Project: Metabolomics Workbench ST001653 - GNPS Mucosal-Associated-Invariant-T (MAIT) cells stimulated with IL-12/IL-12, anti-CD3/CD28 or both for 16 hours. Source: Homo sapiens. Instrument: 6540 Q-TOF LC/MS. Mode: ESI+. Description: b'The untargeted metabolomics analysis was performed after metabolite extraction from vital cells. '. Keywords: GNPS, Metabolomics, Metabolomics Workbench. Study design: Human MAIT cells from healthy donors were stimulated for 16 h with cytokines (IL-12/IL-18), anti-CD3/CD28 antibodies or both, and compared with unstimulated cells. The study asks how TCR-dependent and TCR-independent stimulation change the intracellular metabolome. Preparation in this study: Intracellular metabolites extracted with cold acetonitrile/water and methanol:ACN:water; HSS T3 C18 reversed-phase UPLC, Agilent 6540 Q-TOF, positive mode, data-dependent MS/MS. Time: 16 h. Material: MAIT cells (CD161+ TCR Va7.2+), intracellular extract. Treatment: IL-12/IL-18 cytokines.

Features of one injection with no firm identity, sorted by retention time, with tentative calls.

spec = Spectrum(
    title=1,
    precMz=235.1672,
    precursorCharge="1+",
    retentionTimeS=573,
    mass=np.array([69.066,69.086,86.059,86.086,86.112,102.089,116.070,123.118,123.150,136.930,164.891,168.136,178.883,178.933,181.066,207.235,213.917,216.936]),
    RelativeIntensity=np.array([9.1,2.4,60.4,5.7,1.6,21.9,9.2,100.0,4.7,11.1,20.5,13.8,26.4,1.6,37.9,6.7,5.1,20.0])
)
Small ions: 123.118 C9H15+. No confident formula. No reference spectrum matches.

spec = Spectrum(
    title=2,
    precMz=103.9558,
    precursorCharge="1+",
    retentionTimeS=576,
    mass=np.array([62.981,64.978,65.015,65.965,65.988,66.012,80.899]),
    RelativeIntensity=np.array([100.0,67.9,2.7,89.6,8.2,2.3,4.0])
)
Likely inorganic or metal-containing ion.

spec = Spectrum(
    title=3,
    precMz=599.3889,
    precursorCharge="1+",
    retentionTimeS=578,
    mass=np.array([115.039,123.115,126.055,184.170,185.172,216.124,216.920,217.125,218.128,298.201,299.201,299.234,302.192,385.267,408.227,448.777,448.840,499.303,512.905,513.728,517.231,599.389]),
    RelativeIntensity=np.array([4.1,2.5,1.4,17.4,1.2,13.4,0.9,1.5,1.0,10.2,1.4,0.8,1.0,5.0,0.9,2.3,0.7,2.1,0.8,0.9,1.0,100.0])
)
Small ions: 126.055 C6H8NO2+, 115.039 C5H7O3+. No confident formula. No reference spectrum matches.

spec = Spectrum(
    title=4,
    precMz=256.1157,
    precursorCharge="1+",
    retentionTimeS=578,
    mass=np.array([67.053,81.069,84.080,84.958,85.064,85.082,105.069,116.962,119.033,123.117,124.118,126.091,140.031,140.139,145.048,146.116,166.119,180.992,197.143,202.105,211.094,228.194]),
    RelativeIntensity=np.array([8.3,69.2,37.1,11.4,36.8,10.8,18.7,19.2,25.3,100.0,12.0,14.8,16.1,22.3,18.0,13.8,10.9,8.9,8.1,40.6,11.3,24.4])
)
Losses from the precursor: CH3NO to 211.094. Small ions: 84.080 C5H10N+, 81.069 C6H9+, 67.053 C5H7+. Commonly read as 84.080 (lysine or pipecolate immonium), though other structures fit. No confident formula. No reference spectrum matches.

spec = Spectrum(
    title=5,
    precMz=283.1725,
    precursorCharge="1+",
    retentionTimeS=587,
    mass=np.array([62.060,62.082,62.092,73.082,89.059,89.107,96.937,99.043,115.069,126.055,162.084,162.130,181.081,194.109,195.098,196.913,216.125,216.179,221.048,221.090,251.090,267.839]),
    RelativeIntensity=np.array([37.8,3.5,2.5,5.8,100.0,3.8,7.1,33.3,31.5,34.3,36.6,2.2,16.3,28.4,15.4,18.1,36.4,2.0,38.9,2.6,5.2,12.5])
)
Small ions: 89.059 C4H9O2+, 62.060 C2H8NO+. Commonly read as 89.059 (polyethylene glycol unit), though other structures fit. No confident formula. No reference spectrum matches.

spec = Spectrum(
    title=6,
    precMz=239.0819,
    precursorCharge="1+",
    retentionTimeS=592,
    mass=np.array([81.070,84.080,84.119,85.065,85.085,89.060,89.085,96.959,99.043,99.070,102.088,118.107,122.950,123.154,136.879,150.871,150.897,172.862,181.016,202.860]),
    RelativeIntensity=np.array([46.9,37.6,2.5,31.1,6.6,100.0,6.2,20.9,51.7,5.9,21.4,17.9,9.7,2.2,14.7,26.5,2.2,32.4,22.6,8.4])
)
Small ions: 85.065 C5H9O+, 84.080 C5H10N+, 81.070 C6H9+. Commonly read as 84.080 (lysine or pipecolate immonium), though other structures fit. Formula candidates: C14H11N2O2+, score 0.69. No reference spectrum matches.

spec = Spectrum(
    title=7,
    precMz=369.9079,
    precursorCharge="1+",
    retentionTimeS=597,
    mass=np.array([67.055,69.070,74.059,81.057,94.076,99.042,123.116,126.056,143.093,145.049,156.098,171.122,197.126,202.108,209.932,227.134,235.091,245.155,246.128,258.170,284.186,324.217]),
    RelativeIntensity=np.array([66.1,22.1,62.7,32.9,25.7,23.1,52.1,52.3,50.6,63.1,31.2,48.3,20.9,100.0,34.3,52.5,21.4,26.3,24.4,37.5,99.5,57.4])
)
Small ions: 123.116 C9H15+, 74.059 C3H8NO+, 69.070 C5H9+, 67.055 C5H7+. No confident formula. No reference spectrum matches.

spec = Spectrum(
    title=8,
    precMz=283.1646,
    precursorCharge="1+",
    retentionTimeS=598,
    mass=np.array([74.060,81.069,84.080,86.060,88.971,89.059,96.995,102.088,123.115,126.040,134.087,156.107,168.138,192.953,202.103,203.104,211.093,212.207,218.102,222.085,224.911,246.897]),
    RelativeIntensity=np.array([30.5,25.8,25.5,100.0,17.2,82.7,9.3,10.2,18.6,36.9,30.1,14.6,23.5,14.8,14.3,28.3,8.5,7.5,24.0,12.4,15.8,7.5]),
    ann=["C3H8NO+","","","C4H8NO+","","","","","","","","","C10H18NO+","","","C8H15N2O4+ (loss of C6H8)","","","","","",""]
)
Tentative composition C14H23N2O4+.

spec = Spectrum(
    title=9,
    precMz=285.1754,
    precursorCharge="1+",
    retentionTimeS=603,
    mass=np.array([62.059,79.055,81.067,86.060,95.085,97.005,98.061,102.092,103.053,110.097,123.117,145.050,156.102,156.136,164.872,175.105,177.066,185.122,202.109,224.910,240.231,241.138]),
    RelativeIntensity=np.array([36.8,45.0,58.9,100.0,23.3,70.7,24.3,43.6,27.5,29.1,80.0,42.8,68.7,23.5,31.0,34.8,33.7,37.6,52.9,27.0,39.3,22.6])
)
Small ions: 123.117 C9H15+, 110.097 C7H12N+, 86.060 C4H8NO+, 79.055 C6H7+. No confident formula. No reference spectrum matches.

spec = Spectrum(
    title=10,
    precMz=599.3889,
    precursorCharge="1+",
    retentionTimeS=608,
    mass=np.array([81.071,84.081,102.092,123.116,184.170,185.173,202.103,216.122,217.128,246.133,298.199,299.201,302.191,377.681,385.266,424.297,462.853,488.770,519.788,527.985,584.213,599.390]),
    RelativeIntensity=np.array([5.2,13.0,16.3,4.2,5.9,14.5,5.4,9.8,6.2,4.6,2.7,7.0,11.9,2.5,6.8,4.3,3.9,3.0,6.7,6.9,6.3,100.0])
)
Small ions: 123.116 C9H15+, 102.092 C5H12NO+, 84.081 C5H10N+. Commonly read as 84.081 (lysine or pipecolate immonium), though other structures fit. No confident formula. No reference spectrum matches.

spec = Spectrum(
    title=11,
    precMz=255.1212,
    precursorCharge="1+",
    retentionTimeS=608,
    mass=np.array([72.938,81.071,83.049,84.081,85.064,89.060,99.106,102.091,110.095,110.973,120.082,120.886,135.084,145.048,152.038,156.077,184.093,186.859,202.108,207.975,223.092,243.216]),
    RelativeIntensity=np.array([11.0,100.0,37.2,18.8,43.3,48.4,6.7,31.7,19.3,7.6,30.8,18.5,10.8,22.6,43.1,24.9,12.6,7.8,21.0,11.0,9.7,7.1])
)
Small ions: 110.095 C7H12N+, 89.060 C4H9O2+, 84.081 C5H10N+, 81.071 C6H9+. Commonly read as 89.060 (polyethylene glycol unit), 84.081 (lysine or pipecolate immonium), though other structures fit. No confident formula. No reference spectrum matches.

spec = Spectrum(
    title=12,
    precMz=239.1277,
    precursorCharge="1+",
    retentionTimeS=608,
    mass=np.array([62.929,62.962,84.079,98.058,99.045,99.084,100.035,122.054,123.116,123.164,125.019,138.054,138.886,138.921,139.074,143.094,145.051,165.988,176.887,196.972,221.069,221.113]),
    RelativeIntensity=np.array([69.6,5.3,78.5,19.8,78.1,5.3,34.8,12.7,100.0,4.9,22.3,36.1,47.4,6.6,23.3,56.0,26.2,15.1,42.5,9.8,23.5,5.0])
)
Small ions: 123.116 C9H15+, 99.045 C5H7O2+. No confident formula. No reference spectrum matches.

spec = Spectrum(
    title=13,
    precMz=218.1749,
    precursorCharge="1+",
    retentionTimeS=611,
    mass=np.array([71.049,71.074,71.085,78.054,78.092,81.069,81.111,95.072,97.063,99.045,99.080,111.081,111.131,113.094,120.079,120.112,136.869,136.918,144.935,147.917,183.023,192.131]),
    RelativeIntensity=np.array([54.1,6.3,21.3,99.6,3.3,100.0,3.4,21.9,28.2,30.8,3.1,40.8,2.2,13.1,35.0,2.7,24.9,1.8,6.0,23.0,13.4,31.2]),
    ann=["C4H7O+","","C5H11+","C2H8NO2+","","C6H9+","","","","","","C7H11O+","","","","","","","","","",""]
)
Tentative composition C11H24NO3+.

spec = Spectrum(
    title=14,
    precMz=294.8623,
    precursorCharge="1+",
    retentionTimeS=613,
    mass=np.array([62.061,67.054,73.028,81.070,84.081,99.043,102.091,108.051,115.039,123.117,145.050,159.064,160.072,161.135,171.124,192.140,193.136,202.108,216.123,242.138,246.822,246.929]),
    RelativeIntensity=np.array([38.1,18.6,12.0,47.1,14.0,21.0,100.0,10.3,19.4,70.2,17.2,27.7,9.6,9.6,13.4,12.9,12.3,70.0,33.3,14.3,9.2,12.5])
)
Small ions: 84.081 C5H10N+, 81.070 C6H9+, 73.028 C3H5O2+, 67.054 C5H7+, 62.061 C2H8NO+. No confident formula. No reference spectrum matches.

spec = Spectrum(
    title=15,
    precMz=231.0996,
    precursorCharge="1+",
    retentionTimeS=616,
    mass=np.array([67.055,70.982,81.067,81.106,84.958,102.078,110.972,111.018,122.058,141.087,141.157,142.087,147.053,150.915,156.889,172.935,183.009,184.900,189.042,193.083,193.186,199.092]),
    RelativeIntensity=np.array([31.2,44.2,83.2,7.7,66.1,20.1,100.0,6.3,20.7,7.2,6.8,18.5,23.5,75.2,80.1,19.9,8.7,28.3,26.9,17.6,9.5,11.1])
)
Small ions: 142.087 C7H12NO2+. No confident formula. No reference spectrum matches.

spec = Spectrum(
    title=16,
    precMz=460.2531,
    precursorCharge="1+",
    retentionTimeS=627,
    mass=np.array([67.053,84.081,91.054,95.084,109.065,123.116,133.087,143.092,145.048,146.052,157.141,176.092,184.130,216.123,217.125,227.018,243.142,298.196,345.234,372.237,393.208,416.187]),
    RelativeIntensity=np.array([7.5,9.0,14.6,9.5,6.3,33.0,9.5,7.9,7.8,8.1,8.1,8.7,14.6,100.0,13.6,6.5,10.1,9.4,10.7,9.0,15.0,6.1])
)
Small ions: 123.116 C9H15+, 109.065 C7H9O+, 91.054 C7H7+, 84.081 C5H10N+. No confident formula. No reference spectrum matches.

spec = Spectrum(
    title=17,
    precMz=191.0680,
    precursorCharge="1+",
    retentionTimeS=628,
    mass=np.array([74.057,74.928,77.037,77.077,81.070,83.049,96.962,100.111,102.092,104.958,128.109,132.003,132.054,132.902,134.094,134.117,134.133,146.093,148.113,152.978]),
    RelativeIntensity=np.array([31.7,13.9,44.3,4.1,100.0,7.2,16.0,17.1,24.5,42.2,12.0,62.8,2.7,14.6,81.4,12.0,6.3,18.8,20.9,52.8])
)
Small ions: 102.092 C5H12NO+, 81.070 C6H9+. No confident formula. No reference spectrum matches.

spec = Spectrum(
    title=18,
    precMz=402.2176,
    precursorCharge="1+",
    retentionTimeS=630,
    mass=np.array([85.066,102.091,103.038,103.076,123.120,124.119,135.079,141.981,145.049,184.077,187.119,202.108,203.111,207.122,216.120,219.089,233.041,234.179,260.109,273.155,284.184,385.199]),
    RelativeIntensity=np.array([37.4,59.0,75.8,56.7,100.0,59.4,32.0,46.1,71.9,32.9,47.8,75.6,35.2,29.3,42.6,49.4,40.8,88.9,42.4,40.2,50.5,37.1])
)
Small ions: 103.076 C5H11O2+. No confident formula. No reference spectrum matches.

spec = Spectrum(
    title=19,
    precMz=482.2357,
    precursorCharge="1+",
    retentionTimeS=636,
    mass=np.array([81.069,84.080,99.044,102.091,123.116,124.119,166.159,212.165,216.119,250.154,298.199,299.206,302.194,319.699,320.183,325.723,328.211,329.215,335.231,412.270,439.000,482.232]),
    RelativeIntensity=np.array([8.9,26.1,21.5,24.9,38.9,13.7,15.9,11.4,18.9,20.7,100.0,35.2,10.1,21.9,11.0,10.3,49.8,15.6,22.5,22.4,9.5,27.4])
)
Losses from the precursor: C6H10O5 to 320.183. Small ions: 166.159 C11H20N+, 123.116 C9H15+, 102.091 C5H12NO+, 84.080 C5H10N+. Commonly read as 84.080 (lysine or pipecolate immonium), though other structures fit. No confident formula. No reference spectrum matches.

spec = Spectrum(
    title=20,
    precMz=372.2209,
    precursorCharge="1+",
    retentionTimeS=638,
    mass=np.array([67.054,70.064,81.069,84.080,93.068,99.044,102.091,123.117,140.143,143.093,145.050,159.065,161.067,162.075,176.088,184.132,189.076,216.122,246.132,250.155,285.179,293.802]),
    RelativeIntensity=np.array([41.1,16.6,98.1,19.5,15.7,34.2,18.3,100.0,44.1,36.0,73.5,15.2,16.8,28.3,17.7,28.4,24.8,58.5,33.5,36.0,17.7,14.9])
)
Small ions: 140.143 C9H18N+, 123.117 C9H15+, 84.080 C5H10N+, 81.069 C6H9+, 70.064 C4H8N+, 67.054 C5H7+. Commonly read as 84.080 (lysine or pipecolate immonium), 70.064 (proline immonium), though other structures fit. Formula candidates: C19H34NO4S+, score 0.26. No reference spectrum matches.

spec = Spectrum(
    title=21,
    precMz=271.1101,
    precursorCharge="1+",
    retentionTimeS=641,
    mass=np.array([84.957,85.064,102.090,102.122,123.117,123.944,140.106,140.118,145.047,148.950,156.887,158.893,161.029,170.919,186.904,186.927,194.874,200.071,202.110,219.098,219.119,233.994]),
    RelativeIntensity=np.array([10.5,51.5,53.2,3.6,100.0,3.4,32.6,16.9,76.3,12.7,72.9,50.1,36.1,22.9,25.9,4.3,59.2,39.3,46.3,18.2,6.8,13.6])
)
Small ions: 123.117 C9H15+. No confident formula. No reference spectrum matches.

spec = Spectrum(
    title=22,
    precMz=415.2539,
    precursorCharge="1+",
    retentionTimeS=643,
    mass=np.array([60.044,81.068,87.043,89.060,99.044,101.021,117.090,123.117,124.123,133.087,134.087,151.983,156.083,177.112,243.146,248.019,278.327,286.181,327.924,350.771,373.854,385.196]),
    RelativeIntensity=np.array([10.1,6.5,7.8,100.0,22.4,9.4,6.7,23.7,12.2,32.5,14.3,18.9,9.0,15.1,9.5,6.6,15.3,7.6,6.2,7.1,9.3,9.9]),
    ann=["","","","C4H9O2+ (*CCOCCO)","C5H7O2+","","","C9H15+","","C6H13O3+ (*CCOCCOCCO)","","","","C8H17O4+ (*CCOCCOCCOCCO)","","","","","","","",""]
)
Likely Nonaethylene glycol, OCCOCCOCCOCCOCCOCCOCCOCCOCCO (C18H38O10, [M+H]+).
Possible structures for C18H38O10 [M+H]+ (probability): Nonaethylene glycol, OCCOCCOCCOCCOCCOCCOCCOCCOCCO (0.83); other (0.17)
